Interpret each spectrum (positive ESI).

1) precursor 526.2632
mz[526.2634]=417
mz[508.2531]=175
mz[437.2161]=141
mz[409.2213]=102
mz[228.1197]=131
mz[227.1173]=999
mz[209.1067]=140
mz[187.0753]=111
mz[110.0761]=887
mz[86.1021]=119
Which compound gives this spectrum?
Tentatively CC(C)CC(NC(=O)CNC(=O)C(N)CCC(=O)O)C(=O)NC(Cc1cnc[nH]1)C(=O)NC(C)C(=O)O or a related isomer (C22H35N7O8, [M+H]+). Class: Polypeptides. This scan alone may not settle the call. Retention time: 1.0 min.
Candidates for C22H35N7O8 [M+H]+, with the chance of each: 0.20 CC(C)CC(NC(=O)CNC(=O)C(N)CCC(=O)O)C(=O)NC(Cc1cnc[nH]1)C(=O)NC(C)C(=O)O | 0.80 not listed
Annotated peaks: 187.0753: C12H11O2+ | 209.1067: C14H13N2+ | 227.1173: C14H15N2O+ | 409.2213: C18H29N6O5+ | 437.2161: C19H29N6O6+ | 508.2531: C22H34N7O7+ | 526.2634: C22H36N7O8+ precursor

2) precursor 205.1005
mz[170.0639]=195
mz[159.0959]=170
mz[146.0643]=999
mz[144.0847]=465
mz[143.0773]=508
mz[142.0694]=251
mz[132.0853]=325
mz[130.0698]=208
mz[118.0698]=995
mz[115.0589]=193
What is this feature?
Likely formula C11H12N2O2 ([M+H]+, ion C11H13N2O2+). Much of the strong signal is not assigned to this ion. Retention time: 1.1 min.

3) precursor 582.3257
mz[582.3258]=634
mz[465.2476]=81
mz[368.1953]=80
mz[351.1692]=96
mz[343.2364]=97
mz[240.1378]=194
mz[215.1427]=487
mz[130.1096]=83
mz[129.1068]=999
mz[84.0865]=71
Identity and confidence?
Likely formula C26H43N7O8 ([M+H]+, ion C26H44N7O8+). Retention time: 1.1 min.

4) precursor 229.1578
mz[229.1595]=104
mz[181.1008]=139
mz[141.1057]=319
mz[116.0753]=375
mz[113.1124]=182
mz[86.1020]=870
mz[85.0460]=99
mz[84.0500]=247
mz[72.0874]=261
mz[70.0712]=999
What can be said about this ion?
Ion formula probably C11H21N2O3+. This spectrum alone may not be enough to confirm it. Much of the strong signal is not assigned to this ion. Retention time: 1.1 min.

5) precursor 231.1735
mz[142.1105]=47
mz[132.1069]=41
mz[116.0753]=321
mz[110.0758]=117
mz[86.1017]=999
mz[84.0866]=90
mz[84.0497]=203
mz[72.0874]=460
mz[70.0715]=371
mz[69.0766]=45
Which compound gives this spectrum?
Ion formula probably C11H23N2O3+. This spectrum alone may not be enough to confirm it. Much of the strong signal is not assigned to this ion. Retention time: 1.2 min.

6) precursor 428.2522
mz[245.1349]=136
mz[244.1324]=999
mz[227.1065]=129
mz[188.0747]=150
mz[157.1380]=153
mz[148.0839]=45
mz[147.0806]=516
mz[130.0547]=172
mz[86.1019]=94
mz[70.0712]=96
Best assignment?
Ion formula probably C19H34N5O6+. Retention time: 1.2 min.
Candidates for C19H33N5O6 [M+H]+, with the chance of each: 0.09 CCC(C)C(NC(=O)C(C)N)C(=O)N1CCCC1C(=O)NC(CCC(N)=O)C(=O)O (in silico) | 0.04 CC(C)CC(NC(=O)C(C)N)C(=O)N1CCCC1C(=O)NC(CCC(N)=O)C(=O)O (in silico) | 0.87 not listed
Annotated peaks: 147.0806: C10H11O+ | 227.1065: C15H15O2+

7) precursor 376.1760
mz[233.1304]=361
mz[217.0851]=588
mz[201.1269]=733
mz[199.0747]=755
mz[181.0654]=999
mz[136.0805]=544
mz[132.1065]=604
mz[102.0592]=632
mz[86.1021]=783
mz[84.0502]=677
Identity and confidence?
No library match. No confident formula. Retention time: 1.2 min.

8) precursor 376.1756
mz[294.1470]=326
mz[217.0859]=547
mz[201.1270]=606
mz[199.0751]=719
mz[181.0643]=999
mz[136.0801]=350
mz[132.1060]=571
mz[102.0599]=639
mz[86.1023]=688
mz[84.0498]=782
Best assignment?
Ion formula probably C15H26N3O8+. This spectrum alone may not be enough to confirm it. Retention time: 1.3 min.
Annotated peaks: 181.0643: C13H9O+ | 199.0751: C13H11O2+ | 201.1270: C14H17O+ | 217.0859: C13H13O3+ | 294.1470: C14H20N3O4+

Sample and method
Organism: Staphylococcus aureus
MS platform: maXis
Preparation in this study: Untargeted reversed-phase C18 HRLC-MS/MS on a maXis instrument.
Medium: RPMI
Method: RP-C18 untargeted LC-MS/MS, maXis
Dataset: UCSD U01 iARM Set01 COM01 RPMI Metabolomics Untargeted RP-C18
